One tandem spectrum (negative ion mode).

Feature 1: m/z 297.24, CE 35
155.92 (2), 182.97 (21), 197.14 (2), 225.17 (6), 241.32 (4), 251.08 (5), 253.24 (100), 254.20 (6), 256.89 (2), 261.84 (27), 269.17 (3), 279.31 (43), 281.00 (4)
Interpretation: Ion formula probably C18H33O3-. The call may need more than this one scan. It comes off at 5124 s.

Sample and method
Acquired on: LTQ-FT (Thermo Fisher Scientific)
Sample: a blank or control run
Project: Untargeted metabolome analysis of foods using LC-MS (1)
